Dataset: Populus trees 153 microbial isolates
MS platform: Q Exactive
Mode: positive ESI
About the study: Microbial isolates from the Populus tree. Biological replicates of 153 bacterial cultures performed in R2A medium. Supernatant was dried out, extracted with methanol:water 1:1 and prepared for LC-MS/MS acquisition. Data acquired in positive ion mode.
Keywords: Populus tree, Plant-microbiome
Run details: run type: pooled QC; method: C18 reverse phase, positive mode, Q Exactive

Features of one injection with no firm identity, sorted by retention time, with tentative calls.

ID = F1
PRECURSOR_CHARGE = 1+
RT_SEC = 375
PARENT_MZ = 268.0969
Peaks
{268.097, 999} "precursor"
{212.107, 22} "C14H14NO+ loss of C2O2"
{184.112, 6} "C13H14N+ loss of C3O3"
END
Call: Ion formula C16H14NO3+; adduct and structure open. Likely class: Coumarins and derivatives. (p = 0.94).
Possible structures (probability): Coumarin 343, O=C(O)c1cc2cc3c4c(c2oc1=O)CCCN4CCC3 as [M+H-H2O]+ (30%); Cc1cc(=O)oc2c1c(=O)n1c3c(cccc23)CCC1 as [M+H]+ (9%); other (61%)

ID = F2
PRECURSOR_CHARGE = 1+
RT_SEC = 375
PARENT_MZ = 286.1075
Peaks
{268.097, 999} "C16H14NO3+ loss of H2O"
{286.108, 203} "precursor"
{269.100, 102}
END
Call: Likely Coumarin 343, O=C(O)c1cc2cc3c4c(c2oc1=O)CCCN4CCC3 (C16H15NO4, [M+H]+). (p = 0.81).
Possible structures for C16H15NO4 [M+H]+ (probability): Coumarin 343, O=C(O)c1cc2cc3c4c(c2oc1=O)CCCN4CCC3 (81%); other (19%)

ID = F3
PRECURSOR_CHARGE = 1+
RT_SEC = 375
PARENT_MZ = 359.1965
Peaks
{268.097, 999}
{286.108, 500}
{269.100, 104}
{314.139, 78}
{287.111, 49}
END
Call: Tentative composition C20H27N2O4+. Some main peaks are unassigned, so the spectrum may be mixed.

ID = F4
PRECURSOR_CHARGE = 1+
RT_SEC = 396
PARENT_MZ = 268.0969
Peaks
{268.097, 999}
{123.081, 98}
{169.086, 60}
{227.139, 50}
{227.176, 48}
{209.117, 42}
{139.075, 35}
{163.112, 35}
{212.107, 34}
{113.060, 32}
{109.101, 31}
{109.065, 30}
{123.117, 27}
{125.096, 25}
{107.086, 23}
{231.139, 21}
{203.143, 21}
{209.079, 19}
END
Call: Tentative composition C16H14NO3+. A better scan would help confirm this.

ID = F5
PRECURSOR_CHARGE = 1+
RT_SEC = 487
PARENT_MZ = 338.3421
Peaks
{338.342, 999} "precursor"
{303.305, 432} "C22H39+ loss of H2O + NH3"
{321.316, 369} "C22H41O+ loss of NH3"
{209.079, 362}
{109.101, 348} "C8H13+"
{135.117, 292} "C10H15+"
{111.117, 290} "C8H15+"
{149.133, 288} "C11H17+"
{123.117, 243} "C9H15+"
{121.101, 234} "C9H13+"
{114.091, 191} "C6H12NO+"
{123.080, 180}
{137.057, 153}
{128.107, 148} "C7H14NO+"
{163.148, 148} "C12H19+"
{233.900, 145}
{151.148, 144} "C11H19+"
{100.076, 141} "C5H10NO+"
END
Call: Tentatively the lipid FA 22:1 amide (C22H43NO, [M+H]+). (p = 0.58)

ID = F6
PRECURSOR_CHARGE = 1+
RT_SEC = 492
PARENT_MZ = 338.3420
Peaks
{338.342, 999} "precursor"
{303.305, 426} "C22H39+ loss of H2O + NH3"
{321.316, 381} "C22H41O+ loss of NH3"
{135.117, 307} "C10H15+"
{109.101, 295} "C8H13+"
{121.101, 272} "C9H13+"
{149.133, 245} "C11H17+"
{209.079, 208}
{111.117, 201} "C8H15+"
{123.117, 187} "C9H15+"
{114.091, 164} "C6H12NO+"
{111.080, 132} "C7H11O+"
{163.148, 131} "C12H19+"
{177.164, 123} "C13H21+"
{137.057, 123}
{128.107, 104} "C7H14NO+"
{125.096, 103} "C8H13O+"
{233.901, 103}
END
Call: Tentatively the lipid FA 22:1 amide (C22H43NO, [M+H]+). (p = 0.59)

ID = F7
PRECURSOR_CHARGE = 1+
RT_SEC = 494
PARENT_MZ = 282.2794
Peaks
{282.279, 999} "precursor"
{247.242, 562} "C18H31+ loss of H2O + NH3"
{265.253, 415} "C18H33O+ loss of NH3"
{135.117, 326} "C10H15+"
{149.133, 255} "C11H17+"
{111.117, 224} "C8H15+"
{109.101, 200} "C8H13+"
{163.148, 193}
{121.101, 187} "C9H13+"
{114.091, 181} "C6H12NO+"
{128.107, 145} "C7H14NO+"
{100.076, 142} "C5H10NO+"
{111.081, 120} "C7H11O+"
{123.117, 102} "C9H15+"
{177.164, 90}
{125.096, 89} "C8H13O+"
{107.086, 88} "C8H11+"
{191.180, 85}
END
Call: Tentatively the lipid FA 18:1 amide (C18H35NO, [M+H]+). (p = 0.52)

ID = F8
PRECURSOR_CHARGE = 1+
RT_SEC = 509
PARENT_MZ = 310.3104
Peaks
{310.311, 999} "precursor"
{228.232, 354} "C14H30NO+ loss of C6H10"
{181.084, 84}
{123.042, 73}
{270.279, 62} "C17H36NO+ loss of C3H4"
{237.110, 36}
{109.101, 35} "C8H13+"
{137.057, 31}
{193.084, 28}
{229.236, 26}
{123.081, 20}
{123.117, 19} "C9H15+"
{275.274, 19} "C20H35+ loss of H2O + NH3"
{179.068, 16}
{253.105, 14}
{149.132, 13}
{253.141, 12}
{111.117, 12}
END
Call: Tentative composition C20H40NO+. (p = 0.63)

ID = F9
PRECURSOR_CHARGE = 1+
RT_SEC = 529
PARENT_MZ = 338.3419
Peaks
{338.342, 999} "precursor"
{256.264, 224} "C16H34NO+ loss of C6H10"
{303.305, 175} "C22H39+ loss of H2O + NH3"
{321.316, 175} "C22H41O+ loss of NH3"
{135.117, 91} "C10H15+"
{111.117, 90} "C8H15+"
{109.101, 84} "C8H13+"
{149.133, 79} "C11H17+"
{121.101, 78} "C9H13+"
{123.117, 71} "C9H15+"
{163.148, 66} "C12H19+"
{114.092, 52} "C6H12NO+"
{125.096, 46} "C8H13O+"
{111.080, 43} "C7H11O+"
{209.078, 41}
{128.107, 39} "C7H14NO+"
{167.143, 36} "C11H19O+"
{125.133, 36} "C9H17+"
END
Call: Probably FA 22:1 amide, C22H43NO, as [M+H]+. (p = 0.90)

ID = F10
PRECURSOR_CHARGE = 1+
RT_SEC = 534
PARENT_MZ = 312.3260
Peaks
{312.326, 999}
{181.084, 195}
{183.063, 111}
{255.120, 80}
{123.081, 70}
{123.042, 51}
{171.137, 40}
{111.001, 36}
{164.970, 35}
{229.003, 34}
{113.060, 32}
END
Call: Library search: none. No confident formula.

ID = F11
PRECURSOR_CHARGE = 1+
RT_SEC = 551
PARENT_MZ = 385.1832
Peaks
{255.121, 999} "C11H20NaO5+"
{385.184, 577} "precursor"
{123.042, 525}
{137.057, 512} "C6H10NaO2+"
{181.084, 227} "C8H14NaO3+"
{197.078, 226} "C8H14NaO4+"
{183.063, 210} "C7H12NaO4+"
{311.147, 137} "C14H24NaO6+ loss of C3H6O2"
{121.062, 136} "C6H10NaO+"
{237.110, 133} "C11H18NaO4+"
{125.021, 106} "C4H6NaO3+"
{253.104, 98} "C11H18NaO5+"
{179.104, 82} "C9H16NaO2+"
{179.068, 82} "C8H12NaO3+"
{225.074, 77} "C9H14NaO5+"
{256.124, 64}
{195.099, 61} "C9H16NaO3+"
{164.081, 54}
END
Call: Tentative composition C17H30NaO8+. (p = 0.60)

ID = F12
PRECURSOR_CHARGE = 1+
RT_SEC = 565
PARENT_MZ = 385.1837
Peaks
{255.121, 999} "C11H20NaO5+"
{123.042, 542}
{385.184, 523} "precursor"
{137.057, 436} "C6H10NaO2+"
{183.063, 245} "C7H12NaO4+"
{181.084, 191} "C8H14NaO3+"
{197.079, 179} "C8H14NaO4+"
{311.148, 140} "C14H24NaO6+ loss of C3H6O2"
{125.021, 136} "C4H6NaO3+"
{237.110, 125} "C11H18NaO4+"
{121.062, 100} "C6H10NaO+"
{179.105, 96} "C9H16NaO2+"
{138.065, 95}
{256.124, 93}
{195.099, 90} "C9H16NaO3+"
{209.079, 77} "C9H14NaO4+"
{253.105, 74} "C11H18NaO5+"
{164.081, 74}
END
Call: Tentative composition C17H30NaO8+. (p = 0.60)

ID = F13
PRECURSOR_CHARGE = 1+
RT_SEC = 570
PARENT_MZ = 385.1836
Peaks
{255.121, 999} "C11H20NaO5+"
{123.042, 681}
{137.057, 587} "C6H10NaO2+"
{385.184, 570} "precursor"
{181.084, 251} "C8H14NaO3+"
{197.079, 210} "C8H14NaO4+"
{183.063, 206} "C7H12NaO4+"
{311.147, 165} "C14H24NaO6+ loss of C3H6O2"
{121.062, 124} "C6H10NaO+"
{179.104, 123} "C9H16NaO2+"
{125.021, 87} "C4H6NaO3+"
{164.081, 85}
{237.110, 85} "C11H18NaO4+"
{253.105, 73} "C11H18NaO5+"
{138.065, 73}
{195.099, 67} "C9H16NaO3+"
{256.124, 65}
{209.079, 58} "C9H14NaO4+"
END
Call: Tentative composition C17H30NaO8+. (p = 0.60)

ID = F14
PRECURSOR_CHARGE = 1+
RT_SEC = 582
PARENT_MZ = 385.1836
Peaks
{255.120, 999} "C11H20NaO5+"
{123.042, 502}
{385.183, 454} "precursor"
{137.057, 436} "C6H10NaO2+"
{197.079, 230} "C8H14NaO4+"
{181.084, 203} "C8H14NaO3+"
{311.147, 183} "C14H24NaO6+ loss of C3H6O2"
{183.063, 175} "C7H12NaO4+"
{179.105, 128} "C9H16NaO2+"
{237.110, 103} "C11H18NaO4+"
{138.065, 100}
{125.021, 98} "C4H6NaO3+"
{121.062, 86} "C6H10NaO+"
{256.124, 82}
{195.099, 70} "C9H16NaO3+"
{253.104, 69} "C11H18NaO5+"
{179.068, 65} "C8H12NaO3+"
{223.094, 53} "C10H16NaO4+"
END
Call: Tentative composition C17H30NaO8+. (p = 0.60)

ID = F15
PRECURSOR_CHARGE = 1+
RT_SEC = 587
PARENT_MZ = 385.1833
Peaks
{255.121, 999} "C11H20NaO5+"
{385.184, 627} "precursor"
{137.057, 624} "C6H10NaO2+"
{123.042, 597}
{183.063, 330} "C7H12NaO4+"
{197.079, 277} "C8H14NaO4+"
{181.084, 206} "C8H14NaO3+"
{311.145, 162}
{121.063, 128} "C6H10NaO+"
{237.110, 118} "C11H18NaO4+"
{179.104, 109} "C9H16NaO2+"
{179.068, 103} "C8H12NaO3+"
{125.021, 102} "C4H6NaO3+"
{253.105, 100} "C11H18NaO5+"
{195.099, 82} "C9H16NaO3+"
{138.065, 76}
{193.083, 62} "C9H14NaO3+"
{164.081, 56}
END
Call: Tentative composition C17H30NaO8+. (p = 0.60)
